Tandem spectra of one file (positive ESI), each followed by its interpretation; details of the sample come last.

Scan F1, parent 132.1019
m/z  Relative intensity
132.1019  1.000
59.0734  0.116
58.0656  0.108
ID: Ion formula C6H14NO2+; adduct and structure open. It comes off at 0.3 min.

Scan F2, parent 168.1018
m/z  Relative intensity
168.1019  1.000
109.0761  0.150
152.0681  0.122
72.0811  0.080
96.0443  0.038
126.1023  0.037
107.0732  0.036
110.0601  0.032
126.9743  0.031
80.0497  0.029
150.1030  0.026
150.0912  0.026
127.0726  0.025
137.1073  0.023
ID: Assigned ions: 110.0601 C6H8NO+, 96.0443 C5H6NO+, 72.0811 C4H10N+. Ion formula C9H14NO2+; adduct and structure open. It comes off at 0.3 min.

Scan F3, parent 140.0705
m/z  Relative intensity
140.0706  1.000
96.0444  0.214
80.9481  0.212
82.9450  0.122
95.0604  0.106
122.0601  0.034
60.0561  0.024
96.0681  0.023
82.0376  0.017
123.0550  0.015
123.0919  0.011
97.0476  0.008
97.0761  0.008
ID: Fragment formulas: 122.0601 C7H8NO+, 96.0444 C5H6NO+. C7H10NO2+; most likely C7H9NO2 as [M+H]+. No structure assigned. It comes off at 0.3 min.

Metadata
Species: Homo sapiens
Instrument: Q Exactive
Preparation in this study: Fecal samples (200 mg in 1 ml) extracted and analysed by C18 reversed-phase UHPLC on a Thermo Q Exactive in positive mode.
This injection: treatment: stored in buffer; method: C18 RP UHPLC positive, Q Exactive; material: stool
Data set: Neurogerm Core buffer-stored samples.
